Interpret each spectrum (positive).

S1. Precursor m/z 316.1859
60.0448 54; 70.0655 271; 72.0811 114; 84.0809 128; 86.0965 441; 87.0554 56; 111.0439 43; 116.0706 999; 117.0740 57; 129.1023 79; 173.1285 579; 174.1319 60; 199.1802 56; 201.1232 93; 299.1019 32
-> Tentatively Ser-Leu-Pro, CC(C)CC(NC(=O)C(N)CO)C(=O)N1CCCC1C(=O)O or a related isomer (C14H25N3O5, [M+H]+). Class: Carboxylic acids and derivatives. tR 1.5 min.
Chance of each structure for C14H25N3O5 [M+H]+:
  Ser-Ile-Pro, CCC(C)C(NC(=O)C(N)CO)C(=O)N1CCCC1C(=O)O 17%
  Ser-Leu-Pro, CC(C)CC(NC(=O)C(N)CO)C(=O)N1CCCC1C(=O)O 5%
  Ile-Ser-Pro, CCC(C)C(N)C(=O)NC(CO)C(=O)N1CCCC1C(=O)O 5%
  none of these 73%
Annotated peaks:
  60.0448 = C2H6NO+
  70.0655 = C4H8N+
  72.0811 = C4H10N+
  84.0809 = C5H10N+
  86.0965 = C5H12N+
  87.0554 = C3H7N2O+
  111.0439 = C6H7O2+
  116.0706 = C5H10NO2+
  129.1023 = C6H13N2O+
  173.1285 = C8H17N2O2+
  199.1802 = C11H23N2O+
  201.1232 = C9H17N2O3+

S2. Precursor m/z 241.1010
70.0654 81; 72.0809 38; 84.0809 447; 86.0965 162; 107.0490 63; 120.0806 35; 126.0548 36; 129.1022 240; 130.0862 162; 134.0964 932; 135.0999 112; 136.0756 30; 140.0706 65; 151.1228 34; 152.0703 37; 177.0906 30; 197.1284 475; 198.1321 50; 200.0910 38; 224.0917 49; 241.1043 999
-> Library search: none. Ranked ion formulas (unconfirmed): C11H17N2O2S+ (score 0.22, explains 85%). Small ions: 134.0964 C9H12N+, 86.0965 C5H12N+, 84.0809 C5H10N+, 70.0654 C4H8N+. Commonly read as 86.0965 (leucine or isoleucine immonium), 84.0809 (lysine or pipecolate immonium), though other structures fit. tR 1.5 min.

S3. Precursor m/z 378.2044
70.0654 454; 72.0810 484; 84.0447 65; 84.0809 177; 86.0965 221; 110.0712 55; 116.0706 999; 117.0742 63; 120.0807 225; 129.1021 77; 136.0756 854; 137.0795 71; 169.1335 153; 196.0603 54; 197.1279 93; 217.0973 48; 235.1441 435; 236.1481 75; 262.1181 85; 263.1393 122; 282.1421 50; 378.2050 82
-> Tentatively Val-Tyr-Pro, CC(C)C(N)C(=O)NC(Cc1ccc(O)cc1)C(=O)N1CCCC1C(=O)O or a related isomer (C19H27N3O5, [M+H]+). Class: Carboxylic acids and derivatives. tR 1.5 min.
Chance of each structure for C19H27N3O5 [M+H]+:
  Val-Tyr-Pro, CC(C)C(N)C(=O)NC(Cc1ccc(O)cc1)C(=O)N1CCCC1C(=O)O 25%
  Tyr-Val-Pro, CC(C)C(NC(=O)C(N)Cc1ccc(O)cc1)C(=O)N1CCCC1C(=O)O 21%
  none of these 54%
Annotated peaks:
  70.0654 = C4H8N+
  72.0810 = C4H10N+
  84.0447 = C4H6NO+
  84.0809 = C5H10N+
  86.0965 = C5H12N+
  110.0712 = C5H8N3+
  116.0706 = C5H10NO2+
  120.0807 = C8H10N+
  129.1021 = C6H13N2O+
  136.0756 = C8H10NO+
  169.1335 = C9H17N2O+
  196.0603 = C9H10NO4+
  197.1279 = C10H17N2O2+
  217.0973 = C12H13N2O2+
  235.1441 = C13H19N2O2+
  262.1181 = C13H16N3O3+
  263.1393 = C14H19N2O3+
  378.2050 = C19H28N3O5+ (precursor)

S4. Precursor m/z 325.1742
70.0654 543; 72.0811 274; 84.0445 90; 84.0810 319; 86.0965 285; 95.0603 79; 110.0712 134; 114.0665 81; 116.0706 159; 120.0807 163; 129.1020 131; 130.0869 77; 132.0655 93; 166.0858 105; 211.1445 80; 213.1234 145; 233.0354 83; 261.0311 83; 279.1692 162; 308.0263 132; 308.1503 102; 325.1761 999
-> Tentative composition C16H25N2O5+. This spectrum alone may not be enough to confirm it. tR 1.5 min.
Annotated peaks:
  70.0654 = C4H8N+
  72.0811 = C4H10N+
  84.0445 = C4H6NO+
  84.0810 = C5H10N+
  86.0965 = C5H12N+
  95.0603 = C5H7N2+
  116.0706 = C5H10NO2+
  120.0807 = C8H10N+
  129.1020 = C6H13N2O+
  130.0869 = C6H12NO2+
  132.0655 = C5H10NO3+
  166.0858 = C9H12NO2+
  211.1445 = C11H19N2O2+
  213.1234 = C10H17N2O3+
  279.1692 = C15H23N2O3+
  308.1503 = C16H22NO5+
  325.1761 = C16H25N2O5+ (precursor)

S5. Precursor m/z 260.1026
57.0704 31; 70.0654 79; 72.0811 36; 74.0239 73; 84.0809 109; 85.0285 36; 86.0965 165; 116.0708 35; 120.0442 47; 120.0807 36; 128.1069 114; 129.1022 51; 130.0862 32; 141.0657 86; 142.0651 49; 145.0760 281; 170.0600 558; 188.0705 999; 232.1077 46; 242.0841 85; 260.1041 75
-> Composition C13H14N3O3+; not identified further. A better scan would help confirm this. tR 1.5 min.
Annotated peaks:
  70.0654 = C4H8N+
  74.0239 = C2H4NO2+
  84.0809 = C5H10N+
  120.0442 = C7H6NO+
  141.0657 = C6H9N2O2+
  142.0651 = C10H8N+
  145.0760 = C9H9N2+
  170.0600 = C11H8NO+
  188.0705 = C11H10NO2+
  232.1077 = C12H14N3O2+
  260.1041 = C13H14N3O3+ (precursor)

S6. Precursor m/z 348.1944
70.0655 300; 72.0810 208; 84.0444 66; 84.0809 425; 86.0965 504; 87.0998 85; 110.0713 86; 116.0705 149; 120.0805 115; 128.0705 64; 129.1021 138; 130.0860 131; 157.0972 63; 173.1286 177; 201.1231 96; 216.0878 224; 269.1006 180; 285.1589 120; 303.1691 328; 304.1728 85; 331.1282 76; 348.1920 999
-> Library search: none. No formula scored well. Small ions: 120.0805 C8H10N+, 116.0705 C5H10NO2+, 86.0965 C5H12N+, 84.0809 C5H10N+, 84.0444 C4H6NO+, 72.0810 C4H10N+, 70.0655 C4H8N+. Commonly read as 120.0805 (phenylalanine immonium), 86.0965 (leucine or isoleucine immonium), 84.0809 (lysine or pipecolate immonium), though other structures fit. tR 1.5 min.

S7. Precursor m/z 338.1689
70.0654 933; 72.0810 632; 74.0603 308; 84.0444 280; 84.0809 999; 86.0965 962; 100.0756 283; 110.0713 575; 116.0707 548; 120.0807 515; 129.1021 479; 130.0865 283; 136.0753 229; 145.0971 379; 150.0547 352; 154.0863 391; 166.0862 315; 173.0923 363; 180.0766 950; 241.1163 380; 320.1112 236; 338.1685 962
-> Tentatively Ser-Leu-Pro, CC(C)CC(NC(=O)C(N)CO)C(=O)N1CCCC1C(=O)O or a related isomer (C14H25N3O5, [M+Na]+). Class: Carboxylic acids and derivatives. This ion alone may not settle the call. tR 1.5 min.
Annotated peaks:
  70.0654 = C4H8N+
  72.0810 = C4H10N+
  74.0603 = C3H8NO+
  84.0444 = C4H6NO+
  84.0809 = C5H10N+
  86.0965 = C5H12N+
  100.0756 = C5H10NO+
  110.0713 = C5H8N3+
  116.0707 = C5H10NO2+
  120.0807 = C8H10N+
  129.1021 = C6H13N2O+
  130.0865 = C6H12NO2+
  136.0753 = C8H10NO+
  145.0971 = C6H13N2O2+
  150.0547 = C8H8NO2+
  154.0863 = C8H12NO2+
  166.0862 = C9H12NO2+
  173.0923 = C7H13N2O3+
  180.0766 = C8H10N3O2+
  241.1163 = C9H18N2NaO4+
  338.1685 = C14H25N3NaO5+ (precursor)

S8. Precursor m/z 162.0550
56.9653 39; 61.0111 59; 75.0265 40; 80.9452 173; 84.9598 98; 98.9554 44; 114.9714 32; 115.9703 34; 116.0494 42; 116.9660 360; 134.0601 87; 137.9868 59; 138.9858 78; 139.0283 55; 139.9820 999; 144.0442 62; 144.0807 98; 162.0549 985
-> Tentative composition C9H8NO2+. Possibly formed in the source. Some main peaks are unassigned, so the spectrum may be mixed. tR 1.5 min.

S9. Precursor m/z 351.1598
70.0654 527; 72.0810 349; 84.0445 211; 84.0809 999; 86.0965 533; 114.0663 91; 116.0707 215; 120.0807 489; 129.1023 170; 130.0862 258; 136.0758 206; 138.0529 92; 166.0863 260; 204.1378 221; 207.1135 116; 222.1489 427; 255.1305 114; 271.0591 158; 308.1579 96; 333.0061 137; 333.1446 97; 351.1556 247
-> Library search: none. Ranked ion formulas (unconfirmed): C14H27N2O6S+ (score 0.13, explains 83%). Small ions: 120.0807 C8H10N+, 116.0707 C5H10NO2+, 86.0965 C5H12N+, 84.0809 C5H10N+, 84.0445 C4H6NO+, 72.0810 C4H10N+, 70.0654 C4H8N+. Commonly read as 120.0807 (phenylalanine immonium), 86.0965 (leucine or isoleucine immonium), 84.0809 (lysine or pipecolate immonium), though other structures fit. tR 1.5 min.

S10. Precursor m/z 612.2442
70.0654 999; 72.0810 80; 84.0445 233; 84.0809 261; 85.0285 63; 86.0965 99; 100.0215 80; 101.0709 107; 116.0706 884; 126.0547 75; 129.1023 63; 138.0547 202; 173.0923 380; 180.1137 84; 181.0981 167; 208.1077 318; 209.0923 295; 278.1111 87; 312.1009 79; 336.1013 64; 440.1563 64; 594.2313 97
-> C25H38N7O9S+; most likely C25H37N7O9S as [M+H]+. No structure assigned. tR 1.5 min.
Annotated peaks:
  70.0654 = C4H8N+
  72.0810 = C4H10N+
  84.0445 = C4H6NO+
  84.0809 = C5H10N+
  85.0285 = C4H5O2+
  86.0965 = C5H12N+
  100.0215 = C4H6NS+
  101.0709 = C4H9N2O+
  116.0706 = C5H10NO2+
  126.0547 = C6H8NO2+
  129.1023 = C6H13N2O+
  138.0547 = C7H8NO2+
  173.0923 = C7H13N2O3+
  180.1137 = C9H14N3O+
  181.0981 = C9H13N2O2+
  208.1077 = C10H14N3O2+
  209.0923 = C10H13N2O3+
  440.1563 = C13H26N7O8S+
  594.2313 = C25H36N7O8S+

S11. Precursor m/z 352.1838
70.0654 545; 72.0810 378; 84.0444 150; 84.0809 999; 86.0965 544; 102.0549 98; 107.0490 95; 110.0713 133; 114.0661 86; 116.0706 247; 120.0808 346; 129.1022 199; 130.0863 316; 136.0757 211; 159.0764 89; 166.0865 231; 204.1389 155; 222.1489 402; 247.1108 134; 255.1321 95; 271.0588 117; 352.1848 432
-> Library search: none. Ranked ion formulas (unconfirmed): C15H27N3NaO5+ (score 0.13, explains 93%). Small ions: 159.0764 C6H11N2O3+, 120.0808 C8H10N+, 116.0706 C5H10NO2+, 102.0549 C4H8NO2+, 86.0965 C5H12N+, 84.0809 C5H10N+, 84.0444 C4H6NO+, 72.0810 C4H10N+, 70.0654 C4H8N+. Commonly read as 120.0808 (phenylalanine immonium), 86.0965 (leucine or isoleucine immonium), 84.0809 (lysine or pipecolate immonium), though other structures fit. tR 1.5 min.

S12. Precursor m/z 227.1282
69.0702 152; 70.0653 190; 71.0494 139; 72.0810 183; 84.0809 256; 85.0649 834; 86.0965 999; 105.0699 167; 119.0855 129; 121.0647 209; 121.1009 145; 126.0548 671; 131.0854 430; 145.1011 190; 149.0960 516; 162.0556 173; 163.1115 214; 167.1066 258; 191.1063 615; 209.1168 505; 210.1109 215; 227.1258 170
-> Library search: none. No formula scored well. Mass differences fit H2O to 209.1168, 2 H2O to 191.1063, C2H4O2 to 167.1066, CH2O2 + H2O to 163.1115. Small ions: 119.0855 C9H11+, 105.0699 C8H9+, 86.0965 C5H12N+, 84.0809 C5H10N+, 72.0810 C4H10N+, 71.0494 C4H7O+, 70.0653 C4H8N+, 69.0702 C5H9+. Commonly read as 86.0965 (leucine or isoleucine immonium), 84.0809 (lysine or pipecolate immonium), 70.0653 (proline immonium), though other structures fit. tR 1.5 min.

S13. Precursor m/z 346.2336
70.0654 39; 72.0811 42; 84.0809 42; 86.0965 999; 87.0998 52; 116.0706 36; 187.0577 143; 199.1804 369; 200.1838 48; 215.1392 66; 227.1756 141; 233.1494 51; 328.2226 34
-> Tentatively Leu-Leu-Thr, CC(C)CC(N)C(=O)NC(CC(C)C)C(=O)NC(C(=O)O)C(C)O or a related isomer (C16H31N3O5, [M+H]+). Class: Polypeptides. tR 1.5 min.
Annotated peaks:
  72.0811 = C4H10N+
  84.0809 = C5H10N+
  86.0965 = C5H12N+
  187.0577 = C6H9N3O4+•
  199.1804 = C11H23N2O+
  215.1392 = C10H19N2O3+
  227.1756 = C12H23N2O2+
  233.1494 = C10H21N2O4+

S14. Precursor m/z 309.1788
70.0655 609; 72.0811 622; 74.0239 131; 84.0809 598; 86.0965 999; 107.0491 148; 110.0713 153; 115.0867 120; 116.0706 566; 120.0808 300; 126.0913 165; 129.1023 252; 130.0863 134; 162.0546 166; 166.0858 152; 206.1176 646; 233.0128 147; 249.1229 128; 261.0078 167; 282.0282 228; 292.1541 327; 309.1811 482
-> Tentative composition C16H25N2O4+. A better scan would help confirm this. tR 1.5 min.
Annotated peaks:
  70.0655 = C4H8N+
  72.0811 = C4H10N+
  74.0239 = C2H4NO2+
  84.0809 = C5H10N+
  86.0965 = C5H12N+
  107.0491 = C7H7O+
  115.0867 = C5H11N2O+
  116.0706 = C5H10NO2+
  120.0808 = C8H10N+
  126.0913 = C7H12NO+
  129.1023 = C6H13N2O+
  130.0863 = C6H12NO2+
  162.0546 = C9H8NO2+
  166.0858 = C9H12NO2+
  206.1176 = C12H16NO2+
  249.1229 = C13H17N2O3+
  292.1541 = C16H22NO4+
  309.1811 = C16H25N2O4+ (precursor)

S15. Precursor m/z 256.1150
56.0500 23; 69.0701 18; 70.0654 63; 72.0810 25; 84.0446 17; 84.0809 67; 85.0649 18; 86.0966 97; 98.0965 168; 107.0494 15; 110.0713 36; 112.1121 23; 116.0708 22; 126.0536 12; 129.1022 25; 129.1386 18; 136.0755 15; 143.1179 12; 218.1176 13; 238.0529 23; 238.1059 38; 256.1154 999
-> C10H19NNaO5+; most likely C10H19NO5 as [M+Na]+. No structure assigned. tR 1.6 min.
Chance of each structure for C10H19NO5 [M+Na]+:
  Hopantenic acid, CC(C)(CO)C(O)C(=O)NCCCC(=O)O 45%
  none of these 55%
Annotated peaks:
  56.0500 = C3H6N+
  69.0701 = C5H9+
  70.0654 = C4H8N+
  72.0810 = C4H10N+
  84.0446 = C4H6NO+
  84.0809 = C5H10N+
  85.0649 = C5H9O+
  86.0966 = C5H12N+
  98.0965 = C6H12N+
  107.0494 = C7H7O+
  112.1121 = C7H14N+
  116.0708 = C5H10NO2+
  126.0536 = C4H9NNaO2+
  136.0755 = C8H10NO+
  238.1059 = C10H17NNaO4+
  256.1154 = C10H19NNaO5+ (precursor)

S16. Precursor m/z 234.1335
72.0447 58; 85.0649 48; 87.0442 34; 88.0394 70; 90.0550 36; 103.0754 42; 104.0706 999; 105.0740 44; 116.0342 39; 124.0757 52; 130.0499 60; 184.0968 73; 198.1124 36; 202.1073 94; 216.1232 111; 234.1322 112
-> [M+H]+ of C10H19NO5; best candidate, uncertain: Methyl pantothenate, COC(=O)CCNC(=O)C(O)C(C)(C)CO. Class: Carboxylic acids and derivatives. tR 1.6 min.
Chance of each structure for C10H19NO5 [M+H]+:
  Methyl pantothenate, COC(=O)CCNC(=O)C(O)C(C)(C)CO 65%
  none of these 35%
Annotated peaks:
  72.0447 = C3H6NO+
  85.0649 = C5H9O+
  88.0394 = C3H6NO2+
  103.0754 = C5H11O2+
  104.0706 = C4H10NO2+
  124.0757 = C7H10NO+
  130.0499 = C5H8NO3+
  184.0968 = C9H14NO3+
  202.1073 = C9H16NO4+
  216.1232 = C10H18NO4+
  234.1322 = C10H20NO5+ (precursor)

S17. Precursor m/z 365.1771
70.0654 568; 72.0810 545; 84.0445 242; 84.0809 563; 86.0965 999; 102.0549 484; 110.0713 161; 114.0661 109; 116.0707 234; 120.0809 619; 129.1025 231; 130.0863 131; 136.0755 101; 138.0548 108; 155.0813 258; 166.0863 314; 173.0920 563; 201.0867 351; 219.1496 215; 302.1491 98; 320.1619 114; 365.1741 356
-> C15H26N4NaO5+; most likely C15H26N4O5 as [M+Na]+. No structure assigned. This ion alone may not settle the call. tR 1.6 min.
Annotated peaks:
  70.0654 = C4H8N+
  72.0810 = C4H10N+
  84.0445 = C4H6NO+
  84.0809 = C5H10N+
  86.0965 = C5H12N+
  102.0549 = C4H8NO2+
  110.0713 = C5H8N3+
  114.0661 = C4H8N3O+
  116.0707 = C5H10NO2+
  120.0809 = C8H10N+
  129.1025 = C6H13N2O+
  130.0863 = C6H12NO2+
  136.0755 = C8H10NO+
  138.0548 = C7H8NO2+
  155.0813 = C7H11N2O2+
  166.0863 = C9H12NO2+
  173.0920 = C7H13N2O3+
  201.0867 = C8H13N2O4+
  219.1496 = C13H19N2O+
  302.1491 = C14H21N3NaO3+

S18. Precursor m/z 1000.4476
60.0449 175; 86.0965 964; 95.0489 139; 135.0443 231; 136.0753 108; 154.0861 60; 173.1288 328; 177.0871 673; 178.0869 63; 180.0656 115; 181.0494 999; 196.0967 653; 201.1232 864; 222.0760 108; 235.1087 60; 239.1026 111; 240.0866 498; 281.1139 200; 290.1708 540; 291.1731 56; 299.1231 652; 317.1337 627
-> Tentative composition C38H70N11O16S2+. This ion alone may not settle the call. tR 1.6 min.
Annotated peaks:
  60.0449 = C2H6NO+
  86.0965 = C5H12N+
  95.0489 = C6H7O+
  136.0753 = C8H10NO+
  173.1288 = C8H17N2O2+
  177.0871 = C6H13N2O4+
  201.1232 = C9H17N2O3+

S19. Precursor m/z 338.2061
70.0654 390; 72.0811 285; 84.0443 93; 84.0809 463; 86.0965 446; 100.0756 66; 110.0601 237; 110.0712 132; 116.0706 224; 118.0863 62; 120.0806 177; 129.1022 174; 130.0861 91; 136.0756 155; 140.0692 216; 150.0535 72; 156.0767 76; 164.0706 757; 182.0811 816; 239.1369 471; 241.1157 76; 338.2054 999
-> C15H29N3NaO4+; most likely C15H29N3O4 as [M+Na]+. No structure assigned. tR 1.6 min.
Chance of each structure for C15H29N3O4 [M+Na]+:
  CC(C)C(N)C(=O)NC(C(=O)NC(C(=O)O)C(C)C)C(C)C 10%
  none of these 90%
Annotated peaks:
  70.0654 = C4H8N+
  72.0811 = C4H10N+
  84.0443 = C4H6NO+
  84.0809 = C5H10N+
  86.0965 = C5H12N+
  100.0756 = C5H10NO+
  110.0601 = C6H8NO+
  110.0712 = C5H8N3+
  116.0706 = C5H10NO2+
  118.0863 = C5H12NO2+
  120.0806 = C8H10N+
  129.1022 = C6H13N2O+
  130.0861 = C6H12NO2+
  136.0756 = C8H10NO+
  140.0692 = C5H11NNaO2+
  150.0535 = C6H9NNaO2+
  156.0767 = C6H10N3O2+
  164.0706 = C9H10NO2+
  182.0811 = C9H12NO3+
  239.1369 = C10H20N2NaO3+
  241.1157 = C9H18N2NaO4+
  338.2054 = C15H29N3NaO4+ (precursor)

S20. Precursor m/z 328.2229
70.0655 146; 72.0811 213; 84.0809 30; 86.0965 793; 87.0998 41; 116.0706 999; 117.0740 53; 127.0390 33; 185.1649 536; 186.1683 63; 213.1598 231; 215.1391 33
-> Tentatively Leu-Val-Pro, CC(C)CC(N)C(=O)NC(C(=O)N1CCCC1C(=O)O)C(C)C or a related isomer (C16H29N3O4, [M+H]+). Class: Carboxylic acids and derivatives. tR 1.6 min.
Chance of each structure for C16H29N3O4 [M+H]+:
  Ile-Val-Pro, CCC(C)C(N)C(=O)NC(C(=O)N1CCCC1C(=O)O)C(C)C 10%
  Val-Ile-Pro, CCC(C)C(NC(=O)C(N)C(C)C)C(=O)N1CCCC1C(=O)O 8%
  Leu-Val-Pro, CC(C)CC(N)C(=O)NC(C(=O)N1CCCC1C(=O)O)C(C)C 6%
  Val-Leu-Pro, CC(C)CC(NC(=O)C(N)C(C)C)C(=O)N1CCCC1C(=O)O 4%
  none of these 72%
Annotated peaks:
  70.0655 = C4H8N+
  72.0811 = C4H10N+
  86.0965 = C5H12N+
  116.0706 = C5H10NO2+
  185.1649 = C10H21N2O+
  213.1598 = C11H21N2O2+

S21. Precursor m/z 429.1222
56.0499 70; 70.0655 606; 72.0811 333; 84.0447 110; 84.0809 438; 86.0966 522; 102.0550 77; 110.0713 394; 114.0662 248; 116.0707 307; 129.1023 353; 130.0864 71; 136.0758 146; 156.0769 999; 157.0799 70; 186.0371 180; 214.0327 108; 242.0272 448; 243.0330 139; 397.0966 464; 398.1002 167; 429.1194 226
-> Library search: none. Ranked ion formulas (unconfirmed): C20H21N4O5S+ (score 0.17, explains 96%). Mass differences fit CH4O to 397.0966. Small ions: 116.0707 C5H10NO2+, 102.0550 C4H8NO2+, 86.0966 C5H12N+, 84.0809 C5H10N+, 84.0447 C4H6NO+, 72.0811 C4H10N+, 70.0655 C4H8N+, 56.0499 C3H6N+. Commonly read as 86.0966 (leucine or isoleucine immonium), 84.0809 (lysine or pipecolate immonium), 70.0655 (proline immonium), though other structures fit. tR 1.6 min.

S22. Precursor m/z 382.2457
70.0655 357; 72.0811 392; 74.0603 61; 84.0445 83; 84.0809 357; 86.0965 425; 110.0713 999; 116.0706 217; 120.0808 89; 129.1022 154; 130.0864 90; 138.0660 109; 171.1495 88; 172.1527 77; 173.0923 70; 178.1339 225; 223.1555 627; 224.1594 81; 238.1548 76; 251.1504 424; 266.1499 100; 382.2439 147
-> Tentatively CCC(C)C(NC(=O)C(Cc1cnc[nH]1)NC(=O)C(N)CC(C)C)C(=O)O or a related isomer (C18H31N5O4, [M+H]+). Class: Polypeptides. tR 1.6 min.
Annotated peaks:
  70.0655 = C4H8N+
  72.0811 = C4H10N+
  74.0603 = C3H8NO+
  84.0445 = C4H6NO+
  84.0809 = C5H10N+
  86.0965 = C5H12N+
  110.0713 = C5H8N3+
  116.0706 = C5H10NO2+
  120.0808 = C8H10N+
  129.1022 = C6H13N2O+
  130.0864 = C6H12NO2+
  138.0660 = C6H8N3O+
  171.1495 = C9H19N2O+
  173.0923 = C7H13N2O3+
  178.1339 = C10H16N3+
  223.1555 = C11H19N4O+
  238.1548 = C12H20N3O2+
  251.1504 = C12H19N4O2+
  266.1499 = C13H20N3O3+
  382.2439 = C18H32N5O4+ (precursor)

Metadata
Species: Mus musculus
MS platform: Q Exactive
Preparation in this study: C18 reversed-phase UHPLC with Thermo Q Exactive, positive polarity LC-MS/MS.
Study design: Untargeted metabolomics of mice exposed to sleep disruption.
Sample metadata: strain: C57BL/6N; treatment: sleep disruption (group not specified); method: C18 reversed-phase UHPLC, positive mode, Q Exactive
Study: ONR MouseStudy
Tags: Sleep disruption
